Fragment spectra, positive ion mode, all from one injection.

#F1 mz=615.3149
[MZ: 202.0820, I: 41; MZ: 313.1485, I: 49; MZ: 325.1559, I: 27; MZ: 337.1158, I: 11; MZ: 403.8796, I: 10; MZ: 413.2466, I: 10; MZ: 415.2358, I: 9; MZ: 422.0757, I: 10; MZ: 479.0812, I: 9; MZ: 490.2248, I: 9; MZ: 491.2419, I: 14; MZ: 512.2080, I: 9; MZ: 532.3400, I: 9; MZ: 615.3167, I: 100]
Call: [M+Na]+ of C33H44N4O6; best candidate, uncertain: Urobilinogen, CCC1=C(C)C(Cc2[nH]c(Cc3[nH]c(CC4NC(=O)C(C)=C4CC)c(C)c3CCC(=O)O)c(CCC(=O)O)c2C)NC1=O. A better scan would help confirm this. It comes off at 225 s.
Ranked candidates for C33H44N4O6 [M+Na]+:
- Urobilinogen, CCC1=C(C)C(Cc2[nH]c(Cc3[nH]c(CC4NC(=O)C(C)=C4CC)c(C)c3CCC(=O)O)c(CCC(=O)O)c2C)NC1=O: 0.62
- CCC1=C(C)C(Cc2[nH]c(Cc3[nH]c(CC4NC(=O)C(CC)=C4C)c(C)c3CCC(=O)O)c(CCC(=O)O)c2C)NC1=O: 0.08
- none of these: 0.30

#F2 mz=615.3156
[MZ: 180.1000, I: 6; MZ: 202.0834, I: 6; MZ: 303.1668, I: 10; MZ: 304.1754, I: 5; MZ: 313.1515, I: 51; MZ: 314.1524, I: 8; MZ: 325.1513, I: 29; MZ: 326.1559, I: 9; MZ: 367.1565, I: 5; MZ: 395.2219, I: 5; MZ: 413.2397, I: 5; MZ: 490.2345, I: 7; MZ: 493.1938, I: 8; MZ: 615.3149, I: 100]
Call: Best ion formula, uncertain: C33H44N4NaO6+. Class: Tetrapyrroles and derivatives. It comes off at 226 s.
Ranked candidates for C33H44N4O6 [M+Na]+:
- Urobilinogen, CCC1=C(C)C(Cc2[nH]c(Cc3[nH]c(CC4NC(=O)C(C)=C4CC)c(C)c3CCC(=O)O)c(CCC(=O)O)c2C)NC1=O: 0.47
- none of these: 0.53

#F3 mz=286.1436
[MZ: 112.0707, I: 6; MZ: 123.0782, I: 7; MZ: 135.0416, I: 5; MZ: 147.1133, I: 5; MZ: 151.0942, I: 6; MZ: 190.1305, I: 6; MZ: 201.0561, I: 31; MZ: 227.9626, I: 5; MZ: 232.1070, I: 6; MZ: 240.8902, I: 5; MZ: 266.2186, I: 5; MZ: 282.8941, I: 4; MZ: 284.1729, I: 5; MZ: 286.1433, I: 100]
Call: The ion is C17H20NO3+. It comes off at 234 s.

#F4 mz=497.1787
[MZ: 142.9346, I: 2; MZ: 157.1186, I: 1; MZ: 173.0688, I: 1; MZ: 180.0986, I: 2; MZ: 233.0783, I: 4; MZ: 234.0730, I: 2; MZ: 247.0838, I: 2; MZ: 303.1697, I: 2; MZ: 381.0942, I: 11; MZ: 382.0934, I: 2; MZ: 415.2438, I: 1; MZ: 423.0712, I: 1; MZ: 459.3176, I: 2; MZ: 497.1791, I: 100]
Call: Ion C25H30NaO9+, likely [M+Na]+ of C25H30O9; structure open. Class: Benzene and substituted derivatives. A better scan would help confirm this. It comes off at 238 s.

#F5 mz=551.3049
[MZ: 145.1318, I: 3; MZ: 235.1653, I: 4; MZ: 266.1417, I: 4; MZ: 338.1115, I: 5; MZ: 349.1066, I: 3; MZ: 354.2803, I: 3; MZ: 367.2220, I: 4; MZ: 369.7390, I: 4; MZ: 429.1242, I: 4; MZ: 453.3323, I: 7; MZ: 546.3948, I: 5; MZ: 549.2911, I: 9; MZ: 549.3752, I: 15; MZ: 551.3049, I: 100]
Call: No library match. Formula: undetermined. It comes off at 238 s.

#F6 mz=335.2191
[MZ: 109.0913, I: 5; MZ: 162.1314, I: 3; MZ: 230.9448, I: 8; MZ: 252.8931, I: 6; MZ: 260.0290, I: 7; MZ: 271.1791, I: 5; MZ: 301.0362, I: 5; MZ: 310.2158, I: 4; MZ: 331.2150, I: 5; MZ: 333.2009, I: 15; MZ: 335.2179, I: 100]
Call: Best ion formula, uncertain: C18H32NaO4+. A better scan would help confirm this. It comes off at 245 s.

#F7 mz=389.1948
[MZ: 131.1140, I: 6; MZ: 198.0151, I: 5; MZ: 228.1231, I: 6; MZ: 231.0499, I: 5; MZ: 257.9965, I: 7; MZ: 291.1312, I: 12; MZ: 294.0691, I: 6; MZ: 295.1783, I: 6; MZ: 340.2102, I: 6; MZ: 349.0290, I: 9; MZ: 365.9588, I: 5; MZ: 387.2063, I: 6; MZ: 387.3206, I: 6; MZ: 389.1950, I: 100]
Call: Best ion formula, uncertain: C20H30NaO6+. A better scan would help confirm this. It comes off at 245 s.

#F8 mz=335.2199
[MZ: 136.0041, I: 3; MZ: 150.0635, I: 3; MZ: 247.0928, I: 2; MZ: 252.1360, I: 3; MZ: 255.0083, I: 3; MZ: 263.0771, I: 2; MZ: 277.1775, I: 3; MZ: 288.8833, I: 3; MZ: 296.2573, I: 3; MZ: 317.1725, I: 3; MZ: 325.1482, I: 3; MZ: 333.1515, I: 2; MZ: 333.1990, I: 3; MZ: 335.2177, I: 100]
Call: Best ion formula, uncertain: C18H32NaO4+. A better scan would help confirm this. It comes off at 246 s.

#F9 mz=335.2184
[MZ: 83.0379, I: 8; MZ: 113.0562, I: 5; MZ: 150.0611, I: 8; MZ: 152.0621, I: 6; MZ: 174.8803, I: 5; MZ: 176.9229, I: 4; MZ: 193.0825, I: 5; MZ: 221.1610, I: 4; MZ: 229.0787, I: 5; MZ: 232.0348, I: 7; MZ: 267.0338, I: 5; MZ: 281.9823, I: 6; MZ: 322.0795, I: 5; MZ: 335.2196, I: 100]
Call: Best ion formula, uncertain: C18H32NaO4+. A better scan would help confirm this. It comes off at 247 s.

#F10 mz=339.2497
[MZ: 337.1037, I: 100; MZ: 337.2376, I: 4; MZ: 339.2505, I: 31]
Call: Best ion formula, uncertain: C18H36NaO4+. Some main peaks are unassigned, so the spectrum may be mixed. It comes off at 255 s.

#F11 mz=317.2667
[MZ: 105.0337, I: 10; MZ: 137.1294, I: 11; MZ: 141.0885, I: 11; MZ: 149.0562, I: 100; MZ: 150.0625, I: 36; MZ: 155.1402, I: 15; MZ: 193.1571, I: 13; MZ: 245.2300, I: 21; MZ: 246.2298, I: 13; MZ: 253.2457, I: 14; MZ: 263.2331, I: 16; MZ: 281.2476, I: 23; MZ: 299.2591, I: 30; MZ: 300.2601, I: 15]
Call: The ion is C18H37O4+. A better scan would help confirm this. Some main peaks are unassigned, so the spectrum may be mixed. It comes off at 256 s.

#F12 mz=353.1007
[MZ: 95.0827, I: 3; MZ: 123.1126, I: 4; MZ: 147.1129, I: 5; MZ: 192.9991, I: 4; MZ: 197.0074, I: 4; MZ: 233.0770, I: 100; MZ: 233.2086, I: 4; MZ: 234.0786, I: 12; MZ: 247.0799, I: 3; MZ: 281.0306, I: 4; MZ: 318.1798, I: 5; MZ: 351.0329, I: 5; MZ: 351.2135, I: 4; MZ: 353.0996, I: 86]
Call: Ion C18H18NaO6+, likely [M+Na]+ of C18H18O6; structure open. A better scan would help confirm this. It comes off at 257 s.
Ranked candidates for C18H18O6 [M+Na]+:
- 4-(2-hydroxybenzoyl)oxybutyl 2-hydroxybenzoate, O=C(OCCCCOC(=O)c1ccccc1O)c1ccccc1O (in silico): 0.14
- 3-(2-hydroxybenzoyl)oxybutyl 2-hydroxybenzoate, CC(CCOC(=O)c1ccccc1O)OC(=O)c1ccccc1O: 0.05
- none of these: 0.81

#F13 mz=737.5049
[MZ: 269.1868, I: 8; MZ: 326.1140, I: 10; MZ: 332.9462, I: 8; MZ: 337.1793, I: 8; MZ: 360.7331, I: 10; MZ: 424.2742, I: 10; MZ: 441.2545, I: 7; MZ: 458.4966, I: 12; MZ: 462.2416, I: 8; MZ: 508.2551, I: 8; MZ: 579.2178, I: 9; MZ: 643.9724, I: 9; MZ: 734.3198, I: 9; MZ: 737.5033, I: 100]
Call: Best ion formula, uncertain: C36H74NaO13+. Another ion of the same compound would help confirm this. It comes off at 257 s.

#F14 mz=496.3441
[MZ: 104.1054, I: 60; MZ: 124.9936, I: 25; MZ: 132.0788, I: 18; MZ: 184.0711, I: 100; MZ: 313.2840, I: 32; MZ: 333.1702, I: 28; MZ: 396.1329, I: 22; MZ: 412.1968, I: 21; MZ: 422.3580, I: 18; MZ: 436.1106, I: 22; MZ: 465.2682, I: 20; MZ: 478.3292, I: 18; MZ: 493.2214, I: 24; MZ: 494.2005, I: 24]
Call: The ion is C24H51NO7P+. A better scan would help confirm this. It comes off at 266 s.

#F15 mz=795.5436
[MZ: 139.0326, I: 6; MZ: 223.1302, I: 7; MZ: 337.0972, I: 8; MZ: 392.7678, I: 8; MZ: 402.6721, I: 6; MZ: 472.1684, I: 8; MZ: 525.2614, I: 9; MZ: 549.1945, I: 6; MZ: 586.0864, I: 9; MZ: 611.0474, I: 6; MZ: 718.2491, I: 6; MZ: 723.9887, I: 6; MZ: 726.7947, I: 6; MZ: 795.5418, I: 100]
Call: The ion is C39H80NaO14+. Another ion of the same compound would help confirm this. It comes off at 267 s.

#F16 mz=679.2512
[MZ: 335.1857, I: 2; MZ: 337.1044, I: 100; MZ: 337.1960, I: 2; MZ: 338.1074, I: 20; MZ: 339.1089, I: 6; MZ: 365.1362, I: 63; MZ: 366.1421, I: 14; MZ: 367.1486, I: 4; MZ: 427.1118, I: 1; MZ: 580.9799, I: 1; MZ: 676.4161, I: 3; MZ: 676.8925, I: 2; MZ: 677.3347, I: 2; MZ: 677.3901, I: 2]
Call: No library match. Candidate ion formulas, none certain: C40H39O10+, score 0.16. It comes off at 269 s.

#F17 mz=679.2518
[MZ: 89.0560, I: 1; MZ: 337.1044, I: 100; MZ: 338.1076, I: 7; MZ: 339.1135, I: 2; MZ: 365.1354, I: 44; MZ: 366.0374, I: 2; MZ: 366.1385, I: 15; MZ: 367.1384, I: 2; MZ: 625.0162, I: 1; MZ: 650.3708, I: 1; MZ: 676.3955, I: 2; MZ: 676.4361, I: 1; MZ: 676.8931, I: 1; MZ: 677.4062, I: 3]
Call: Best ion formula, uncertain: C38H40NaO10+. Another ion of the same compound would help confirm this. It comes off at 270 s.

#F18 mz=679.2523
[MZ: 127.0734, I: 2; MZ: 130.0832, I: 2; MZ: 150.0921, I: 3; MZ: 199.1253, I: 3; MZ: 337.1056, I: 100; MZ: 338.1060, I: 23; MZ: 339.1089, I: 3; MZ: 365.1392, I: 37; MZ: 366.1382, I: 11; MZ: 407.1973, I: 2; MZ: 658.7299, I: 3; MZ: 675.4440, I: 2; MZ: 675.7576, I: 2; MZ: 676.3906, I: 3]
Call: Best ion formula, uncertain: C38H40NaO10+. Another ion of the same compound would help confirm this. It comes off at 271 s.

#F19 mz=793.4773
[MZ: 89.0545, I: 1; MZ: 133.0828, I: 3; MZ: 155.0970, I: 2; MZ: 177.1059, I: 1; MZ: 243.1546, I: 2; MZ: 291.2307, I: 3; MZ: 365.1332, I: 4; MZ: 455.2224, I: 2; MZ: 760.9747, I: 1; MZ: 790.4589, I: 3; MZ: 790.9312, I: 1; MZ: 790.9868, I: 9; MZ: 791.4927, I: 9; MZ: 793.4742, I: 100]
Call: Best ion formula, uncertain: C36H73O18+. It comes off at 276 s.

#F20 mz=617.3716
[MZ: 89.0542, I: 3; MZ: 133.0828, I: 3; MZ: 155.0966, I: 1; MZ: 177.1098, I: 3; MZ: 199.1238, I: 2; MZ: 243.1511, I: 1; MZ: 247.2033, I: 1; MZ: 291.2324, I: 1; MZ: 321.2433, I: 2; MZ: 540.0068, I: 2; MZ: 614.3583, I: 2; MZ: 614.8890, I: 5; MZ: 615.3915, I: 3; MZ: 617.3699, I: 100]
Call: Best ion formula, uncertain: C28H57O14+. A better scan would help confirm this. It comes off at 279 s.

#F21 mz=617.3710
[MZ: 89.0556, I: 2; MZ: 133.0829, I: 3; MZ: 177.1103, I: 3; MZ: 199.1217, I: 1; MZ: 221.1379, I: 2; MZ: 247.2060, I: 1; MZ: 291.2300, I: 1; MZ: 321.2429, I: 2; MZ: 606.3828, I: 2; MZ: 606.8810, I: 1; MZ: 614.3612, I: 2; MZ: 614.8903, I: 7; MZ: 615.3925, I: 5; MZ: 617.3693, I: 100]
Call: Best ion formula, uncertain: C28H57O14+. A better scan would help confirm this. It comes off at 279 s.

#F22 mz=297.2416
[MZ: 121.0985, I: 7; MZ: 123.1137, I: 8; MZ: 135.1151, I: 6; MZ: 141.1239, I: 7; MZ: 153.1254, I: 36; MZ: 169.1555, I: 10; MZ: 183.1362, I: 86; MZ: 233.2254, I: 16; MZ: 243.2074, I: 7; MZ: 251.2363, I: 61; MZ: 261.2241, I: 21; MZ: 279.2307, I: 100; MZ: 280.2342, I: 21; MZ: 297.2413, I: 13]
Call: Ion C18H33O3+, likely [M+H]+ of C18H32O3; structure open. It comes off at 285 s.

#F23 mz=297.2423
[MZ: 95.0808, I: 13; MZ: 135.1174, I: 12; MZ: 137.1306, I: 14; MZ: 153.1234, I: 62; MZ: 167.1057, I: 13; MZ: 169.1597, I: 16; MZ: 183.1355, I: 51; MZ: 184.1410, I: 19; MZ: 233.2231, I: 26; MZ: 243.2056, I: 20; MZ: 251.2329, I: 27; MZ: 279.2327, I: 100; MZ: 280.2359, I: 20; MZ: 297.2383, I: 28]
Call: Ion C18H33O3+, likely [M+H]+ of C18H32O3; structure open. It comes off at 285 s.

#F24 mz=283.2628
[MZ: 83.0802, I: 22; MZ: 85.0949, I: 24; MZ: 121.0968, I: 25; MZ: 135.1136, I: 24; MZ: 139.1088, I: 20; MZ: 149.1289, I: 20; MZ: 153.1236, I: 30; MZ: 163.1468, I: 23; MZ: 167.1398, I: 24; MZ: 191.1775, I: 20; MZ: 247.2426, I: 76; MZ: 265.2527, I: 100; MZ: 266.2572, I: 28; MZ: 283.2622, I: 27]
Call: Probably FA 18:1, C18H34O2, as [M+H]+. Some main peaks are unassigned, so the spectrum may be mixed. It comes off at 287 s.

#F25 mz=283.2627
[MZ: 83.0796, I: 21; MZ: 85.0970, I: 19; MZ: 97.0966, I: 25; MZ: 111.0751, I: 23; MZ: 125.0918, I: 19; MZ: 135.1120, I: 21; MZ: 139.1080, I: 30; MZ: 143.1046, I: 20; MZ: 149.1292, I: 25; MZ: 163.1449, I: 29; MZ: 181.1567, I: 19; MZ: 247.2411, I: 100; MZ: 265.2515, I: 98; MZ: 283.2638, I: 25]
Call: The ion is C18H35O2+. A better scan would help confirm this. Some main peaks are unassigned, so the spectrum may be mixed. It comes off at 288 s.

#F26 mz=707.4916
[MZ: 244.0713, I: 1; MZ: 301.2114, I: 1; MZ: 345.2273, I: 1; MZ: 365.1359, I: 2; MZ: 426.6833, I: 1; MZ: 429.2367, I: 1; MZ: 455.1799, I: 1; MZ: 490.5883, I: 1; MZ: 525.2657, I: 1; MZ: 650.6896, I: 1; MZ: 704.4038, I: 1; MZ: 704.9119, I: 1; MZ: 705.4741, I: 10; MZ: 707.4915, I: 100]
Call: Best ion formula, uncertain: C35H72NaO12+. Another ion of the same compound would help confirm this. It comes off at 289 s.

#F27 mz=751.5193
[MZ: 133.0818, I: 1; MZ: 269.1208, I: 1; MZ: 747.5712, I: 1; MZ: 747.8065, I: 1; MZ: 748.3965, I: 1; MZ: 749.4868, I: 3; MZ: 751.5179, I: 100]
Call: The ion is C37H76NaO13+. Another ion of the same compound would help confirm this. It comes off at 290 s.

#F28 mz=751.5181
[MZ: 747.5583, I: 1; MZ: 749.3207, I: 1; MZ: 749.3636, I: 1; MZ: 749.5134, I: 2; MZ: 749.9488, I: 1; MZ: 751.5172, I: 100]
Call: The ion is C37H76NaO13+. Another ion of the same compound would help confirm this. It comes off at 291 s.

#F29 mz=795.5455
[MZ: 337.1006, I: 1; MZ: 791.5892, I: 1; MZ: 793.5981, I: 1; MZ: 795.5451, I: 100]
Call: Best ion formula, uncertain: C39H80NaO14+. Another ion of the same compound would help confirm this. It comes off at 291 s.

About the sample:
Sample origin: Homo sapiens
Acquired on: maXis
Study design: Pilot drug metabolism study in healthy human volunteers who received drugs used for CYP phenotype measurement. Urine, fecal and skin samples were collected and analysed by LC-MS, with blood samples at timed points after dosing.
Material: feces
Clinical group: healthy
Project: DrugMetabolism
Accession: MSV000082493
